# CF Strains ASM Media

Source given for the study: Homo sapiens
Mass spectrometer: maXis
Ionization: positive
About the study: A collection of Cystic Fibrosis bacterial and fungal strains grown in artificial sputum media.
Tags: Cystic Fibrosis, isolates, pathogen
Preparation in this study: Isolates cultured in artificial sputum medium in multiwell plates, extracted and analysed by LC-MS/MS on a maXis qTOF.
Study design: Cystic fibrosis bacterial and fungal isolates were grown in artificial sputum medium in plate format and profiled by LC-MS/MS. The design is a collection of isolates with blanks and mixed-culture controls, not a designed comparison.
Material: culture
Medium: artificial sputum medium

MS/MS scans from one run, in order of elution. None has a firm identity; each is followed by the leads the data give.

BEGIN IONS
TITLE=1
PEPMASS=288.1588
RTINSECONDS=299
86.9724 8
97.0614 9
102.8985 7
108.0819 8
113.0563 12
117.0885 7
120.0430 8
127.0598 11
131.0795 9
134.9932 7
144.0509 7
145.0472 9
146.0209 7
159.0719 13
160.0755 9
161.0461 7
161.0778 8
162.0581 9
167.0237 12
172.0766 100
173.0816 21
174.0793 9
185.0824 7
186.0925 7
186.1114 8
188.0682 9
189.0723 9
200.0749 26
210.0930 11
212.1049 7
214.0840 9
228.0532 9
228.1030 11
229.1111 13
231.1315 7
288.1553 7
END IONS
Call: C17H22NO3+; most likely C17H21NO3 as [M+H]+. No structure assigned. (p = 0.82).
Annotated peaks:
108.0819: C7H10N+
160.0755: C10H10NO+
172.0766: C11H10NO+
186.0925: C12H12NO+
186.1114: C9H16NO3+
210.0930: C14H12NO+ loss of C3H10O2
228.1030: C14H14NO2+ loss of C3H8O

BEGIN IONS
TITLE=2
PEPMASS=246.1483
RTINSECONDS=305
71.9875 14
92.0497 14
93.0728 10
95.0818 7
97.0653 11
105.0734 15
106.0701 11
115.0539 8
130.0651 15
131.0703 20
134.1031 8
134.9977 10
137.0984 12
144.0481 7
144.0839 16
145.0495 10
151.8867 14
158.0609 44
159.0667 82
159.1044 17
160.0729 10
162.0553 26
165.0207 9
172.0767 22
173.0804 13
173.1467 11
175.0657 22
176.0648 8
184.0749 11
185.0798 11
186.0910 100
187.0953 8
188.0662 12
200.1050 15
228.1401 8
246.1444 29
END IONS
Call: C15H20NO2+; most likely C15H19NO2 as [M+H]+. No structure assigned. Class: Quinolines and derivatives. (p = 0.72).
Annotated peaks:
92.0497: C6H6N+
97.0653: C6H9O+
115.0539: C9H7+
130.0651: C9H8N+
158.0609: C10H8NO+ loss of C5H12O
162.0553: C9H8NO2+ loss of C6H12
172.0767: C11H10NO+ loss of C4H10O
184.0749: C12H10NO+ loss of C3H10O
186.0910: C12H12NO+ loss of C3H8O
228.1401: C15H18NO+ loss of H2O

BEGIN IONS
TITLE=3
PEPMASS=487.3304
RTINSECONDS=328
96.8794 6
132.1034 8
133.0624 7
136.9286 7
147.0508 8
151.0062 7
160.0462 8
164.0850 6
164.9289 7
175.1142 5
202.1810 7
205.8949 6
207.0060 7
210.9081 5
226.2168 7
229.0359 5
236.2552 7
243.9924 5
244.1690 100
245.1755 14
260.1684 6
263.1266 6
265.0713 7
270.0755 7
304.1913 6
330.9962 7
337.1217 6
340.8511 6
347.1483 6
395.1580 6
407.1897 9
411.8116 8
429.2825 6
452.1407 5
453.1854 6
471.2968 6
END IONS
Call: Composition C32H43N2O2+; not identified further. A better scan would help confirm this. (p = 0.96).
Annotated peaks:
202.1810: C11H24NO2+
226.2168: C14H28NO+
244.1690: C16H22NO+
429.2825: C30H37O2+ loss of C2H6N2
471.2968: C31H39N2O2+ loss of CH4

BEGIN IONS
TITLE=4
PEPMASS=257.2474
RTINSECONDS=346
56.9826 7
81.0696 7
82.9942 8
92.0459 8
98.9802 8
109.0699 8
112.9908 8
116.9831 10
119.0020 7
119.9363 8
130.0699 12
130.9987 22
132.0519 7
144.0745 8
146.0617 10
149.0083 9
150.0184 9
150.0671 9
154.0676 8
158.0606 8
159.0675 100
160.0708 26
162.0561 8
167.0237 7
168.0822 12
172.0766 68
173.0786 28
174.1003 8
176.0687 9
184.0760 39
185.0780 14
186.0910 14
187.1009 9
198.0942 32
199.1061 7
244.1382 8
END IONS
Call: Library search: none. Formula: undetermined.

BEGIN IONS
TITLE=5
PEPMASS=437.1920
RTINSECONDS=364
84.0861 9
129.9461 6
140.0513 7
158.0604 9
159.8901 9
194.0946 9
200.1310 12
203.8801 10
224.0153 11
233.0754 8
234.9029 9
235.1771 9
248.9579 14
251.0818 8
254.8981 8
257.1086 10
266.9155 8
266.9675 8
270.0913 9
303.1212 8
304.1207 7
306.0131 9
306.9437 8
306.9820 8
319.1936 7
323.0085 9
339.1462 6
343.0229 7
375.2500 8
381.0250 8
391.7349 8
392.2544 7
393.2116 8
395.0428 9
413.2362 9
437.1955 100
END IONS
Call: Tentative composition C24H30NaO6+. A better scan would help confirm this.

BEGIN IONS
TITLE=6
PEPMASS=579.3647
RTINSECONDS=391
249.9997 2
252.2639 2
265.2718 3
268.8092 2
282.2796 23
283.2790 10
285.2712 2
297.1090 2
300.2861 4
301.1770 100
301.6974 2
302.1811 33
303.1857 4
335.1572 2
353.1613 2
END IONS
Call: Composition C34H52NaO6+; not identified further. A better scan would help confirm this. (p = 0.92).
Annotated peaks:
301.1770: C17H26NaO3+

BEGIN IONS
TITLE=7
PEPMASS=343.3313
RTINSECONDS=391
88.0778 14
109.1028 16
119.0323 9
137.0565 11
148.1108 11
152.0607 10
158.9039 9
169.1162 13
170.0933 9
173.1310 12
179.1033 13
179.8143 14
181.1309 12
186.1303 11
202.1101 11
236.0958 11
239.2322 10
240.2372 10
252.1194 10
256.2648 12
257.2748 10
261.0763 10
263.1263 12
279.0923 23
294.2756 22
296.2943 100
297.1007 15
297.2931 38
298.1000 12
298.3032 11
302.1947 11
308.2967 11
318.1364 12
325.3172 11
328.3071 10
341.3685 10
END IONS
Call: Tentative composition C20H43N2O2+. A better scan would help confirm this. Much of the strong signal is not assigned to this ion.

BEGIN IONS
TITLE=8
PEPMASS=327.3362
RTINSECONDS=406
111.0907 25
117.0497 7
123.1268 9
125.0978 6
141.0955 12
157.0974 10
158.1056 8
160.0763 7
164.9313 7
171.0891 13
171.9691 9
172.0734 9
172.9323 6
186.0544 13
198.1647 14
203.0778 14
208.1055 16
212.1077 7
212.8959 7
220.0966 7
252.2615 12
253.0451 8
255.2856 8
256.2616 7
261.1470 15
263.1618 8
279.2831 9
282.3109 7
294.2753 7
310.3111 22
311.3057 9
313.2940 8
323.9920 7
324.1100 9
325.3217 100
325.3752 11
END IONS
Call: Composition C20H43N2O+; not identified further. A better scan would help confirm this.

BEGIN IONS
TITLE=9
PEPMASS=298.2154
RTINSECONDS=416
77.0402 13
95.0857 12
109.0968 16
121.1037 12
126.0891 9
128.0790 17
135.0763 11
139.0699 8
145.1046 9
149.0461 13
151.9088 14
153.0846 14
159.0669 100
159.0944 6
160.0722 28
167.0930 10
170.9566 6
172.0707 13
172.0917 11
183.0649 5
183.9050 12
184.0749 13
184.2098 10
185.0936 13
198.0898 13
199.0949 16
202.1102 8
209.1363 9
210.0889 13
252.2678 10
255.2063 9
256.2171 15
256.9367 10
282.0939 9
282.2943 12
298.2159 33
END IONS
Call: C20H28NO+; most likely C20H27NO as [M+H]+. No structure assigned. Much of the strong signal is not assigned to this ion.

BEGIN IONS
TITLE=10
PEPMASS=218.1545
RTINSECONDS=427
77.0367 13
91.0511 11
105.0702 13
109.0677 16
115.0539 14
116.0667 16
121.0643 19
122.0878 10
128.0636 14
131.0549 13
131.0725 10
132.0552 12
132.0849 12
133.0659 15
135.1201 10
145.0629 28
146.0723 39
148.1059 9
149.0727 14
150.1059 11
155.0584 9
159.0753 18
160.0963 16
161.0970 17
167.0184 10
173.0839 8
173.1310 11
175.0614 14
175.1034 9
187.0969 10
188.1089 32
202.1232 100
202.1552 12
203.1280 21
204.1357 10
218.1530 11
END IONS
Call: Composition C14H20NO+; not identified further. Much of the strong signal is not assigned to this ion.

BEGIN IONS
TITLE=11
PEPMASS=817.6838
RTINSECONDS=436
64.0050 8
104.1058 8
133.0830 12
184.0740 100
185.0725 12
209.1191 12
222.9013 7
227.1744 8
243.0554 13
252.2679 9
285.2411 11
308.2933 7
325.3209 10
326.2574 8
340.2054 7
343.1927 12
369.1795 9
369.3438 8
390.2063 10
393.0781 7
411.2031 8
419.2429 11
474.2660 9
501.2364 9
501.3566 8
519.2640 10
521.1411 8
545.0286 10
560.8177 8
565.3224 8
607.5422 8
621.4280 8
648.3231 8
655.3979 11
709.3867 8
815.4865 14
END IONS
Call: A weak lead: PC O-38:2, C46H90NO7P, [M+NH4]+. A better scan would help confirm this. (p = 0.66).
Annotated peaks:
104.1058: C5H14NO+
184.0740: C5H15NO4P+
227.1744: C12H23N2O2+
252.2679: C17H34N+
285.2411: C17H33O3+
308.2933: C20H38NO+
325.3209: C20H41N2O+

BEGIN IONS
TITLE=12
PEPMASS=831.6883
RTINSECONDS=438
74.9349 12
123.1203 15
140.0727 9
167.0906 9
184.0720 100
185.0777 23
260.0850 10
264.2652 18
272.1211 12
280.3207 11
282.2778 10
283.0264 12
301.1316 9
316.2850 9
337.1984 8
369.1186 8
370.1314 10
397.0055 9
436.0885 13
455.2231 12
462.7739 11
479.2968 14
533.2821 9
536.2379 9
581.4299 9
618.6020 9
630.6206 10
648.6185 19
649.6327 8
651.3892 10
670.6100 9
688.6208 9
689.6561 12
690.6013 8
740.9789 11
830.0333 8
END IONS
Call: A weak lead: SM 42:1;O3, C47H95N2O7P, [M+H]+. A better scan would help confirm this. (p = 0.68).
Annotated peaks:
184.0720: C5H15NO4P+
282.2778: C18H36NO+
316.2850: C18H38NO3+
581.4299: C29H62N2O7P+
618.6020: C44H76N+
630.6206: C42H80NO2+
649.6327: C46H81O+

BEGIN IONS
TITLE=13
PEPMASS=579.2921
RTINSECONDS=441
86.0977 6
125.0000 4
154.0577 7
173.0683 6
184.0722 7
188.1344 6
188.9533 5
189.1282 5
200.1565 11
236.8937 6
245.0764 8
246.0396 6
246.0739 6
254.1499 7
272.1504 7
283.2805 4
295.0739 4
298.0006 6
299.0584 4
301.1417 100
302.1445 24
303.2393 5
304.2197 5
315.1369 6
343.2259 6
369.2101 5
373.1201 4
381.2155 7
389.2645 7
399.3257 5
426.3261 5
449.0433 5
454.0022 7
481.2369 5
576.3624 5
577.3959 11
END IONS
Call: Tentative composition C32H44NaO8+. A better scan would help confirm this. (p = 0.74).
Annotated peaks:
189.1282: C13H17O+
245.0764: C12H14NaO4+
389.2645: C22H38NaO4+

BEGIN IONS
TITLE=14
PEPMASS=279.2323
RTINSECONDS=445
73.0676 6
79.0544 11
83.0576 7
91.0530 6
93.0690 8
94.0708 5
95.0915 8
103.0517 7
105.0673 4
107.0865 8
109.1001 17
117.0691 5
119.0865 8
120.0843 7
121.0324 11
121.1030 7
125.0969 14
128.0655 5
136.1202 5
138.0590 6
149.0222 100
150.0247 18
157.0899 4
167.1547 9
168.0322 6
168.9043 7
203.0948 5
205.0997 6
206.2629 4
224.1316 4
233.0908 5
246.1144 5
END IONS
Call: Tentative composition C18H31O2+. Much of the strong signal is not assigned to this ion.

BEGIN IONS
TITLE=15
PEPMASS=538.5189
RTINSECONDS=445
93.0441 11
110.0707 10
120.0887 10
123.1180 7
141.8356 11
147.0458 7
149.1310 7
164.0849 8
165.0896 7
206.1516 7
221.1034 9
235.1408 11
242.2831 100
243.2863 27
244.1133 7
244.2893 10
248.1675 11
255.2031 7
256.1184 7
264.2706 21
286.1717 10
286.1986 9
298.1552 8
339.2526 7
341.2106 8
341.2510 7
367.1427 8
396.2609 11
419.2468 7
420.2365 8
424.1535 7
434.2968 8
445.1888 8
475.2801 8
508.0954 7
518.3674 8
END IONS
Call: Tentative composition C34H68NO3+. (p = 0.87).
Annotated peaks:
123.1180: C9H15+
165.0896: C10H13O2+
242.2831: C16H36N+
264.2706: C18H34N+

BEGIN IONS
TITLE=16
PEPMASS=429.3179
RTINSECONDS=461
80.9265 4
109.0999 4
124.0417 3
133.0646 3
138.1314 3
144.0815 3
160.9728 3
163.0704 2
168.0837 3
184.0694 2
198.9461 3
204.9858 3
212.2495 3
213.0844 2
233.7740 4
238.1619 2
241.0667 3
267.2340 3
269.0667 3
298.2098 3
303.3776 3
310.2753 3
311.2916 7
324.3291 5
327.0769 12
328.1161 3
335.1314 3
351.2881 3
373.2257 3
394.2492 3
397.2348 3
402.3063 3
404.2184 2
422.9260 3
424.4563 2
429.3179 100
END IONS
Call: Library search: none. Formula: undetermined. Mass differences fit HCN to 402.3063. Small ions: 144.0815 C10H10N+.
